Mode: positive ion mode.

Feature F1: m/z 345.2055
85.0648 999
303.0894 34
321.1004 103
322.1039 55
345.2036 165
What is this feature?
Composition C21H29O4+; not identified further. A better scan would help confirm this. Estimated probability 0.97. Eluted at 4.0 min.

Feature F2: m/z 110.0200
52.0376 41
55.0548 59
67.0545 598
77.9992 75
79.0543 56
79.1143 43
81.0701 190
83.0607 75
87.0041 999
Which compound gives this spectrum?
Probably not a sample metabolite as such: magnesium adduct ion, MgC2H4N3O+. A better scan would help confirm this. Estimated probability 0.90. Eluted at 3.8 min.

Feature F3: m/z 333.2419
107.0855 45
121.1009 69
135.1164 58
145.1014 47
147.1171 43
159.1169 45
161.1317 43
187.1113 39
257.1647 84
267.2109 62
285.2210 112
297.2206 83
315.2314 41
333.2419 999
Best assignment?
Neutral losses: H2O to 315.2314, 2 H2O to 297.2206. Tentatively Alfaxalone, CC(=O)C1CCC2C3CCC4CC(O)CCC4(C)C3C(=O)CC12C or a related isomer (C21H32O3, [M+H]+). Likely class: Steroids and steroid derivatives. Estimated probability 0.62. Eluted at 3.9 min.
Structure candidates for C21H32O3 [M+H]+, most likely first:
Alfaxalone, CC(=O)C1CCC2C3CCC4CC(O)CCC4(C)C3C(=O)CC12C: 47%
CC(=O)C1CCC2C3CCC4CC(O)CCC4(C)C3C3OC3C12C: 6%
something else: 47%

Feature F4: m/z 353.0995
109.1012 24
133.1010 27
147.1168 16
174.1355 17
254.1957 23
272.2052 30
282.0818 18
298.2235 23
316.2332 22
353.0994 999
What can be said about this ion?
Assigned ions: 147.1168 C11H15+, 133.1010 C10H13+, 109.1012 C8H13+. Tentative composition C18H18NaO6+. Eluted at 3.4 min.

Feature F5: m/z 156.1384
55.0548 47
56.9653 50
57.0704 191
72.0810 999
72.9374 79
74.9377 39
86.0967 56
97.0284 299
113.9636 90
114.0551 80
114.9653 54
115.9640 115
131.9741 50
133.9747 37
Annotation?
Fragment formulas: 86.0967 C5H12N+, 72.0810 C4H10N+, 57.0704 C4H9+. Likely formula C9H17NO ([M+H]+, ion C9H18NO+). Estimated probability 0.78. Eluted at 3.4 min.

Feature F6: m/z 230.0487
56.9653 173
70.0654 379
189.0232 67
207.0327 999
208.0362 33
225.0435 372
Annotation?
Likely siloxane background ion. Estimated probability 0.95. Eluted at 3.7 min.

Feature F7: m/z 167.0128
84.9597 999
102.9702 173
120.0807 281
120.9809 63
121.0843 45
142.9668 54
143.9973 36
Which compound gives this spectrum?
Probably not a sample metabolite as such: calcium adduct ion, CaC5H7N2O2+. Estimated probability 0.86. Eluted at 3.5 min.

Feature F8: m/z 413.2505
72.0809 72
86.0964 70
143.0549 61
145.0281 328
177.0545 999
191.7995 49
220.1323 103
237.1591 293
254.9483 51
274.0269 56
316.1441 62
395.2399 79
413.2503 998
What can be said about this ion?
Small ions: 86.0964 C5H12N+, 72.0809 C4H10N+. Formula: undetermined. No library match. Eluted at 3.5 min.

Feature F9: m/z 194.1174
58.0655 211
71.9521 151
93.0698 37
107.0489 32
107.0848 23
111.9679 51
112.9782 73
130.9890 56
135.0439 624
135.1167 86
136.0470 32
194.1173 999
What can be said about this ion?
Neutral losses: C3H9N to 135.0439. Likely formula C11H16NO2 ([M]+, ion C11H16NO2+). Estimated probability 0.80. Eluted at 3.9 min.
Structure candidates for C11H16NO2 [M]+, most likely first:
(4-carboxyphenyl)methyl-trimethylazanium, C[N+](C)(C)Cc1ccc(C(=O)O)cc1: 48%
(3-carboxyphenyl)methyl-trimethylazanium, C[N+](C)(C)Cc1cccc(C(=O)O)c1: 3%
something else: 49%

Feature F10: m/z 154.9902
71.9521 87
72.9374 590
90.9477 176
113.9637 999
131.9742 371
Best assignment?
Likely inorganic or metal-containing ion. Estimated probability 0.80. Eluted at 3.5 min.

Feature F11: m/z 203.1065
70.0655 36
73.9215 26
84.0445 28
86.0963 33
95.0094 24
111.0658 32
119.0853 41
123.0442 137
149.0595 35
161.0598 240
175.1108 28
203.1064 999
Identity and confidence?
Neutral losses: CO to 175.1108, C3H6 to 161.0598. Small ions: 123.0442 C7H7O2+, 119.0853 C9H11+, 111.0658 C4H7N4+, 86.0963 C5H12N+, 70.0655 C4H8N+. Commonly read as 70.0655 (proline immonium), though other structures fit. Formula: undetermined. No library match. Eluted at 3.7 min.

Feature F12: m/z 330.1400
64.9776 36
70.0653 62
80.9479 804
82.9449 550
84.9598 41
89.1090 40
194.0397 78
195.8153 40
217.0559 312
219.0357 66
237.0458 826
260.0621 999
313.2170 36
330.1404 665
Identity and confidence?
Composition C12H20N5O6+; not identified further. Another ion of the same compound would help confirm this. Much of the strong signal is not assigned to this ion. Eluted at 4.0 min.

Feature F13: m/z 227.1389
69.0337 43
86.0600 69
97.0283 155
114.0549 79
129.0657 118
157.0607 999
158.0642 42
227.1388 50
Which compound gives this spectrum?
Fragments: 157.0607 C6H9N2O3+, 129.0657 C5H9N2O2+, 97.0283 C5H5O2+. Likely pentobarbital, CCCC(C)C1(CC)C(=O)NC(=O)NC1=O (C11H18N2O3, [M+H]+). Estimated probability 0.74. Eluted at 3.9 min.
Structure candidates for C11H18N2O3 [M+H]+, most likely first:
pentobarbital, CCCC(C)C1(CC)C(=O)NC(=O)NC1=O: 74%
something else: 26%

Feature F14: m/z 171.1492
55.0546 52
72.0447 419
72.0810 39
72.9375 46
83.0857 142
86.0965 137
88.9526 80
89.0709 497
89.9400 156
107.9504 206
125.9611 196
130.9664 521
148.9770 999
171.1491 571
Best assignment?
Tentative composition C9H19N2O+. Much of the strong signal is not assigned to this ion. Eluted at 3.5 min.

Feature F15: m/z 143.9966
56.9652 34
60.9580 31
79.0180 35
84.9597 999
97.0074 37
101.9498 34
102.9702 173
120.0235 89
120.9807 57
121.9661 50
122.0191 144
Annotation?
Likely inorganic or metal-containing ion. Estimated probability 0.80. Eluted at 4.0 min.

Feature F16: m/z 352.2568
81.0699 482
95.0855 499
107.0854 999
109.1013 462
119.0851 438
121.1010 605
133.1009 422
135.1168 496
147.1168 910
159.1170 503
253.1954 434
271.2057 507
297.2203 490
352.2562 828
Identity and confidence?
Small ions: 147.1168 C11H15+, 135.1168 C10H15+, 121.1010 C9H13+, 119.0851 C9H11+, 109.1013 C8H13+, 107.0854 C8H11+, 95.0855 C7H11+, 81.0699 C6H9+. Formula: undetermined. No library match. Eluted at 3.4 min.

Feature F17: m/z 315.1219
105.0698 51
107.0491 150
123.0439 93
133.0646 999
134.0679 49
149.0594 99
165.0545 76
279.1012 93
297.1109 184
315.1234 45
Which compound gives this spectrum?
Neutral losses: H2O to 297.1109. Tentatively 6-Hydroxyenterolactone, O=C1OCC(Cc2cccc(O)c2)C1Cc1cc(O)ccc1O or a related isomer (C18H18O5, [M+H]+). Likely class: Furanoid lignans. Estimated probability 0.52. Eluted at 3.6 min.
Structure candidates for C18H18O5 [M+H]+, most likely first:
5-Hydroxyenterolactone, O=C1OCC(Cc2cccc(O)c2)C1Cc1cc(O)cc(O)c1: 26%
4'-Hydroxyenterolactone, O=C1OCC(Cc2ccc(O)c(O)c2)C1Cc1cccc(O)c1: 10%
4-Hydroxyenterolactone, O=C1OCC(Cc2cccc(O)c2)C1Cc1ccc(O)c(O)c1: 8%
6'-Hydroxyenterolactone, O=C1OCC(Cc2cc(O)ccc2O)C1Cc1cccc(O)c1: 4%
6-Hydroxyenterolactone, O=C1OCC(Cc2cccc(O)c2)C1Cc1cc(O)ccc1O: 4%
something else: 48%

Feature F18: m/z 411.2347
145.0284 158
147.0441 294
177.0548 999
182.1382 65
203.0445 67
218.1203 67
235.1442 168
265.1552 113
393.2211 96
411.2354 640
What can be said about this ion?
Tentative composition C20H36NaO7+. A better scan would help confirm this. Estimated probability 0.82. Eluted at 3.8 min.

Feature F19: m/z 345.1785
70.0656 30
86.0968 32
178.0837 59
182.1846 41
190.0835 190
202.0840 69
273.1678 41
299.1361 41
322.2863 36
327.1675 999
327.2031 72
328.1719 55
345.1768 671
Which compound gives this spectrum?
Neutral losses: H2O to 327.1675. Tentative composition C17H26N2NaO4+. Another ion of the same compound would help confirm this. Estimated probability 0.58. Eluted at 3.4 min.

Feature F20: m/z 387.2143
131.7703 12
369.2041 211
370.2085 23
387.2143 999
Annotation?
Neutral losses: H2O to 369.2041. Composition C21H32NaO5+; not identified further. A better scan would help confirm this. Estimated probability 0.91. Eluted at 3.5 min.

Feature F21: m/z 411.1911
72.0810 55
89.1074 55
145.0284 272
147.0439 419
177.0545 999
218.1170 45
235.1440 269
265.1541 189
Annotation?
Main product ions: 235.1440 C13H19N2O2+, 177.0545 C10H9O3+, 147.0439 C9H7O2+, 145.0284 C9H5O2+. Likely COc1cc(C=CC(=O)NCCCCNC(=O)C=Cc2ccc(O)cc2)ccc1O (C23H26N2O5, [M+H]+). Likely class: Cinnamic acids and derivatives. Estimated probability 0.73. Eluted at 3.7 min.
Structure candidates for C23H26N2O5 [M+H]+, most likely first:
COc1cc(C=CC(=O)NCCCCNC(=O)C=Cc2ccc(O)cc2)ccc1O: 73%
Coumaroyl feruloylputrescine, COc1cc(C=CC(=O)N(CCCCN)C(=O)C=Cc2ccc(O)cc2)ccc1O: 4%
something else: 23%

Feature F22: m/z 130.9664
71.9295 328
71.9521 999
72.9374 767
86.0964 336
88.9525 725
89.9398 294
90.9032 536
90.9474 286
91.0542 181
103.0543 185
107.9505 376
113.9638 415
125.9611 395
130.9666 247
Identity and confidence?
Likely inorganic or metal-containing ion. Estimated probability 0.80. Eluted at 4.0 min.

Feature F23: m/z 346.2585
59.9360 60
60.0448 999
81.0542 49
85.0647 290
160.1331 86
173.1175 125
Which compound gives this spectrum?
Tentative composition C18H36NO5+. A better scan would help confirm this. Estimated probability 0.84. Eluted at 3.8 min.

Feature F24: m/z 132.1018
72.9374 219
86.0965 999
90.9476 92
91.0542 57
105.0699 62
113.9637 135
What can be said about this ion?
Neutral losses: CH2O2 to 86.0965. Tentatively Isoleucine, CCC(C)C(N)C(=O)O or a related isomer (C6H13NO2, [M+H]+). Likely class: Carboxylic acids and derivatives. Estimated probability 0.50. Eluted at 3.3 min.
Structure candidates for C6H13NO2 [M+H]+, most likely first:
Isoleucine, CCC(C)C(N)C(=O)O: 50%
Leucine, CC(C)CC(N)C(=O)O: 6%
something else: 44%

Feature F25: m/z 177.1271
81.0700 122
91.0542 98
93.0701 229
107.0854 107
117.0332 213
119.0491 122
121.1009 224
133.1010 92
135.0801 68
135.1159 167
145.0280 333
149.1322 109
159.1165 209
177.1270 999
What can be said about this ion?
Neutral losses: H2O to 159.1165, CO to 149.1322, C2H2O to 135.1159, C3H6 to 135.0801. Fragment formulas: 159.1165 C12H15+, 135.1159 C10H15+, 121.1009 C9H13+, 93.0701 C7H9+. Composition C12H17O+; not identified further. Possibly formed in the source. Estimated probability 1.00. Eluted at 3.9 min.

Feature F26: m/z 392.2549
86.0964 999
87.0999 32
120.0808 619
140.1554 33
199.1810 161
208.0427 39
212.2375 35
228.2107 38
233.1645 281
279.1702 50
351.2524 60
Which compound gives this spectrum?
Main product ions: 233.1645 C14H21N2O+, 199.1810 C11H23N2O+, 120.0808 C8H10N+, 86.0964 C5H12N+. Tentatively Leu-Leu-Phe, CC(C)CC(N)C(=O)NC(CC(C)C)C(=O)NC(Cc1ccccc1)C(=O)O or a related isomer (C21H33N3O4, [M+H]+). Estimated probability 0.52. Eluted at 3.4 min.
Structure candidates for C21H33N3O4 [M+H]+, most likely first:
Leu-Leu-Phe, CC(C)CC(N)C(=O)NC(CC(C)C)C(=O)NC(Cc1ccccc1)C(=O)O: 21%
Ile-Leu-Phe, CCC(C)C(N)C(=O)NC(CC(C)C)C(=O)NC(Cc1ccccc1)C(=O)O: 5%
Leu-Ile-Phe, CCC(C)C(NC(=O)C(N)CC(C)C)C(=O)NC(Cc1ccccc1)C(=O)O: 5%
Ile-Ile-Phe, CCC(C)C(N)C(=O)NC(C(=O)NC(Cc1ccccc1)C(=O)O)C(C)CC: 4%
something else: 65%

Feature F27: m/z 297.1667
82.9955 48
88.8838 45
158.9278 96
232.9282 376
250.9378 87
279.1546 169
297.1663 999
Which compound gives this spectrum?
Likely inorganic or metal-containing ion. Estimated probability 0.80. Eluted at 3.7 min.

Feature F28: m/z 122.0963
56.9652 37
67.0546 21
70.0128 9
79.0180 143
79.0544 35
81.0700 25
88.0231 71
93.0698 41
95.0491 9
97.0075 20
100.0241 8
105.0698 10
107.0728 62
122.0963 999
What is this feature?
Likely formula C8H11N ([M+H]+, ion C8H12N+). Eluted at 3.7 min.

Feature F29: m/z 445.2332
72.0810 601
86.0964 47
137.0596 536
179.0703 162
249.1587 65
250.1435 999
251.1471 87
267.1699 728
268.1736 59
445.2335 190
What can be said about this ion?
[M+H]+ of C24H32N2O6; best candidate, uncertain: JBIR-94, COc1cc(CCC(=O)NCCCCNC(=O)CCc2ccc(O)c(OC)c2)ccc1O. Likely class: Phenols. Estimated probability 0.70. Eluted at 3.4 min.
Structure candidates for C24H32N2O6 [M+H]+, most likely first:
JBIR-94, COc1cc(CCC(=O)NCCCCNC(=O)CCc2ccc(O)c(OC)c2)ccc1O: 70%
something else: 30%

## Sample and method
Species: Rattus
Instrument: Q Exactive
Preparation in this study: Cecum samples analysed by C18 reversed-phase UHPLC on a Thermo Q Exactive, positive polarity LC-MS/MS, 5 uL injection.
Material: cecum
Method: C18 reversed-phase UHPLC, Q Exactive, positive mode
Study: SEED - Rat Cecum
MassIVE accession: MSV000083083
